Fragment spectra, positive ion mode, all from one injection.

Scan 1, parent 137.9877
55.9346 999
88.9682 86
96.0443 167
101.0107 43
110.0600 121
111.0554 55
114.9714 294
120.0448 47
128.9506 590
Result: Reads as inorganic or metal-containing ion. Confidence 0.80. RT = 218 s

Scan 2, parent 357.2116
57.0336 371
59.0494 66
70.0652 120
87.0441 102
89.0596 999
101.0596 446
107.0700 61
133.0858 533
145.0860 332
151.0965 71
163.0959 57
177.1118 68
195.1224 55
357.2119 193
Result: Small ions: 133.0858 C6H13O3+, 101.0596 C5H9O2+, 89.0596 C4H9O2+. RT = 213 s

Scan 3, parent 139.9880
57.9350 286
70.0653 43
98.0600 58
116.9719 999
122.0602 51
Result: Unknown. RT = 214 s

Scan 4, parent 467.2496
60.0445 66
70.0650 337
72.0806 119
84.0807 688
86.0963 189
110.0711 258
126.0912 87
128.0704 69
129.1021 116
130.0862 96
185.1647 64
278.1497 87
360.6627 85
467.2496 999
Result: Best ion formula, uncertain: C22H35N4O7+. A better scan would help confirm this. Confidence 0.68. RT = 190 s

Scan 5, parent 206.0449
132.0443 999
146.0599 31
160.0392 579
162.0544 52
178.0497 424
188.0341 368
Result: Neutral losses: H2O to 188.0341, CO to 178.0497, CH2O2 to 160.0392, C2H2O3 to 132.0443. [M+H]+ of C10H7NO4; best candidate, uncertain: xanthurenic acid, O=C(O)c1cc(O)c2cccc(O)c2n1. Confidence 0.64. RT = 194 s.
Candidates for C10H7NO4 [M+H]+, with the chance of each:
- 64% xanthurenic acid, O=C(O)c1cc(O)c2cccc(O)c2n1
- 36% other

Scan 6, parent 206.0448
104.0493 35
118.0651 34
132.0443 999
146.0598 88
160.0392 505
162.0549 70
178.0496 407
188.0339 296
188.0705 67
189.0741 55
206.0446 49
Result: Neutral losses: H2O to 188.0339, CO to 178.0496, CH2O2 to 160.0392, C2H2O3 to 132.0443. [M+H]+ of C10H7NO4; best candidate, uncertain: xanthurenic acid, O=C(O)c1cc(O)c2cccc(O)c2n1. Confidence 0.64. RT = 190 s.
Candidates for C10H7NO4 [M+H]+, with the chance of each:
- 64% xanthurenic acid, O=C(O)c1cc(O)c2cccc(O)c2n1
- 36% other

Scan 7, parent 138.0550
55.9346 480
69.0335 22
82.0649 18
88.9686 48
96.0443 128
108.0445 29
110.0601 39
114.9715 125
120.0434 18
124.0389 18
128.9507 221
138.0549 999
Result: Neutral losses: C2H2O to 96.0443. Composition C7H8NO2+; not identified further. RT = 205 s

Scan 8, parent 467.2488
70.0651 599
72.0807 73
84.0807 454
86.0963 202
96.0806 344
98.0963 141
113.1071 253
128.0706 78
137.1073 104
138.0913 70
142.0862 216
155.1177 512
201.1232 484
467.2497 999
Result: Best ion formula, uncertain: C20H36N4NaO7+. Another ion of the same compound would help confirm this. Confidence 0.51. RT = 210 s

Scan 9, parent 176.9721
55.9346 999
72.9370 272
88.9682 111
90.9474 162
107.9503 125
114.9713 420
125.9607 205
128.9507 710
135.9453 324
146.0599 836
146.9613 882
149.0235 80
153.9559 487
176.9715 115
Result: Reads as inorganic or metal-containing ion. Confidence 0.80. RT = 185 s

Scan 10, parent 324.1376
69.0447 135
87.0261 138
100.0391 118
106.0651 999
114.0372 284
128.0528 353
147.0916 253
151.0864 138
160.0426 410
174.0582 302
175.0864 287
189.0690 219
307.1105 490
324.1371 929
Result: Neutral losses: NH3 to 307.1105. [M+H]+ of C15H21N3O3S, probably CC1(C)SC(CNC(=O)C(N)c2ccccc2)NC1C(=O)O. Likely class: Carboxylic acids and derivatives. Confidence 0.70. RT = 209 s.
Candidates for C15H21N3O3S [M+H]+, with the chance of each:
- 70% CC1(C)SC(CNC(=O)C(N)c2ccccc2)NC1C(=O)O
- 30% other

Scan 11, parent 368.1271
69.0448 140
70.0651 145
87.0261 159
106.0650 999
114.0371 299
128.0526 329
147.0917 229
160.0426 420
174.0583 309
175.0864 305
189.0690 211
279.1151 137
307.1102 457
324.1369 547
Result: Neutral losses: CO2 to 324.1369. [M+H]+ of C16H21N3O5S; a weak lead is CC1(C)SC(C(NC(=O)C(N)c2ccccc2)C(=O)O)NC1C(=O)O or something close to it. Confidence 0.59. RT = 199 s.
Candidates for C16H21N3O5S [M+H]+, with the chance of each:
- 59% CC1(C)SC(C(NC(=O)C(N)c2ccccc2)C(=O)O)NC1C(=O)O
- 41% other

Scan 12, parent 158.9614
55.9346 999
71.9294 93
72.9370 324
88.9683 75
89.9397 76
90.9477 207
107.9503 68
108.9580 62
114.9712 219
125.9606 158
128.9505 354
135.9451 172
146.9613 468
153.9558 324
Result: Reads as inorganic or metal-containing ion. Confidence 0.80. RT = 191 s

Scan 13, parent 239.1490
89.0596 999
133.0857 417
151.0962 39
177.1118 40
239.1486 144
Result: [M+H]+ of C10H22O6, probably pentaethylene glycol, OCCOCCOCCOCCOCCO. Confidence 0.90. RT = 193 s.
Candidates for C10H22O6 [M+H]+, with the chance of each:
- 90% pentaethylene glycol, OCCOCCOCCOCCOCCO
- 10% other

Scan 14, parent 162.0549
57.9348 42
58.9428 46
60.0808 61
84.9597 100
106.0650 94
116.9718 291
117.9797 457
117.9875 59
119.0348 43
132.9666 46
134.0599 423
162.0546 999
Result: Neutral losses: CO to 134.0599. Composition C9H8NO2+; not identified further. RT = 194 s

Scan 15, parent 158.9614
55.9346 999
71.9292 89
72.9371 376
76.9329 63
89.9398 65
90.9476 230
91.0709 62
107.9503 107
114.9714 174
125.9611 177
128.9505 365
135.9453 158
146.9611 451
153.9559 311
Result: Reads as inorganic or metal-containing ion. Confidence 0.80. RT = 215 s

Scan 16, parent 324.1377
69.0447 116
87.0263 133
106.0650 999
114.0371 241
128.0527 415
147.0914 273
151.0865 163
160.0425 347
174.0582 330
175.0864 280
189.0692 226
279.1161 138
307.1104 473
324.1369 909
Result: Neutral losses: NH3 to 307.1104, CH3NO to 279.1161. [M+H]+ of C15H21N3O3S, probably CC1(C)SC(CNC(=O)C(N)c2ccccc2)NC1C(=O)O. Likely class: Carboxylic acids and derivatives. Confidence 0.71. RT = 212 s.
Candidates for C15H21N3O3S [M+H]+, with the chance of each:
- 71% CC1(C)SC(CNC(=O)C(N)c2ccccc2)NC1C(=O)O
- 29% other

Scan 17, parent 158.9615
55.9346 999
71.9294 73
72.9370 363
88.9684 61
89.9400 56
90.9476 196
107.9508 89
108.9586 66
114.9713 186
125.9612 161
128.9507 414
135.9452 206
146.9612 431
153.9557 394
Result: Reads as inorganic or metal-containing ion. Confidence 0.80. RT = 202 s

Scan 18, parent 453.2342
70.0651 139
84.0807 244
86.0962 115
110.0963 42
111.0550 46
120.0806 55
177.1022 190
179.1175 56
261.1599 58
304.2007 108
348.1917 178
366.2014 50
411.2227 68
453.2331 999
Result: Neutral losses: C2H2O to 411.2227. Best ion formula, uncertain: C21H33N4O7+. Another ion of the same compound would help confirm this. Confidence 0.81. RT = 200 s

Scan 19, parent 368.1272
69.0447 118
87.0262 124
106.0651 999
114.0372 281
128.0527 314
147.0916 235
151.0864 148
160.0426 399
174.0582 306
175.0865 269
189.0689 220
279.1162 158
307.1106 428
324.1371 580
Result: Neutral losses: CO2 to 324.1371. [M+H]+ of C16H21N3O5S; a weak lead is CC1(C)SC(C(NC(=O)C(N)c2ccccc2)C(=O)O)NC1C(=O)O or something close to it. Likely class: Carboxylic acids and derivatives. Confidence 0.59. RT = 203 s.
Candidates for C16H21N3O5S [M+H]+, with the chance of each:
- 59% CC1(C)SC(C(NC(=O)C(N)c2ccccc2)C(=O)O)NC1C(=O)O
- 41% other

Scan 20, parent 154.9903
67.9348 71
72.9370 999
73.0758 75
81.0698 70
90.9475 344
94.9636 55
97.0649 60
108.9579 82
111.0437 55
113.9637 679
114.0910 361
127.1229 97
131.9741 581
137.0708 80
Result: Reads as inorganic or metal-containing ion. Confidence 0.80. RT = 215 s

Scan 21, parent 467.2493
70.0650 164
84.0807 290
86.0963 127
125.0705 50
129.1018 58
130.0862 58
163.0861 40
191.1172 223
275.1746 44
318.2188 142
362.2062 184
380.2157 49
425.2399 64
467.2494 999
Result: Neutral losses: C2H2O to 425.2399. Best ion formula, uncertain: C22H35N4O7+. A better scan would help confirm this. Confidence 0.71. RT = 197 s

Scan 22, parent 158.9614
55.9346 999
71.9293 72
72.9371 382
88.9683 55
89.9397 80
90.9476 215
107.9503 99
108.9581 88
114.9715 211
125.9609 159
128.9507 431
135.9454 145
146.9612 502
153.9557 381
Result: Reads as inorganic or metal-containing ion. Confidence 0.80. RT = 209 s

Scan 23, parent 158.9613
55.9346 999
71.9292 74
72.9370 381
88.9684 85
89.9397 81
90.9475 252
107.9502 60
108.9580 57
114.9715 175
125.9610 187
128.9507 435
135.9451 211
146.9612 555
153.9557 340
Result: Reads as inorganic or metal-containing ion. Confidence 0.80. RT = 198 s

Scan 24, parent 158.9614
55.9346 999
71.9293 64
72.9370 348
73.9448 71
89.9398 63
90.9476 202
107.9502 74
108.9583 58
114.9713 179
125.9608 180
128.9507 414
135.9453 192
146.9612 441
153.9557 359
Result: Reads as inorganic or metal-containing ion. Confidence 0.80. RT = 187 s

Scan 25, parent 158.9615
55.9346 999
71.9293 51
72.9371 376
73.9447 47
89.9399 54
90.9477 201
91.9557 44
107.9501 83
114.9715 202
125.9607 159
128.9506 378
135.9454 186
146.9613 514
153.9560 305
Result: Reads as inorganic or metal-containing ion. Confidence 0.80. RT = 218 s

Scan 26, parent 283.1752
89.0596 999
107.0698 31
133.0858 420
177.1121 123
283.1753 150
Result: [M+H]+ of C12H26O7, probably Hexaethylene glycol, OCCOCCOCCOCCOCCOCCO. Confidence 0.83. RT = 214 s.
Candidates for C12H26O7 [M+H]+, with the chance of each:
- 83% Hexaethylene glycol, OCCOCCOCCOCCOCCOCCO
- 17% other

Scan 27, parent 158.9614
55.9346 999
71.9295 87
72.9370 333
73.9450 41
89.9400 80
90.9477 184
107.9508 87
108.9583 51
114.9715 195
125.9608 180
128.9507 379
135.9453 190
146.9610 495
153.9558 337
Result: Reads as inorganic or metal-containing ion. Confidence 0.80. RT = 195 s

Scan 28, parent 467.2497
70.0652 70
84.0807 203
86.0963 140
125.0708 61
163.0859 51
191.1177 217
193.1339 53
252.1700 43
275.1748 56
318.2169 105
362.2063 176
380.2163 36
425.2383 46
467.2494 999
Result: Neutral losses: C2H2O to 425.2383. Best ion formula, uncertain: C22H35N4O7+. Confidence 0.66. RT = 201 s.
Candidates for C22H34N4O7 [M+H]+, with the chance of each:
- 11% CC(=O)NC(CCCCN=c1ccn(CCCCC(NC(C)=O)C(=O)O)c(C)c1O)C(=O)O
- 89% other

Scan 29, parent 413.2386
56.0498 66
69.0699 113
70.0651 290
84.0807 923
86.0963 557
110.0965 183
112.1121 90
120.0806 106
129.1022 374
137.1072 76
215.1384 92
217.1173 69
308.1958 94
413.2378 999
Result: Best ion formula, uncertain: C19H33N4O6+. Confidence 0.50. RT = 186 s

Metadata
Species: Mus musculus
Instrument: Q Exactive
Study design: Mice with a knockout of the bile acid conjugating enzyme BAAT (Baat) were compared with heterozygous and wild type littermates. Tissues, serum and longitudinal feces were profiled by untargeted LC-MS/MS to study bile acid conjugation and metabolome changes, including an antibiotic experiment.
This injection: extract: 70% methanol; material: ileum
Study: BAAT knockout mouse metabolome
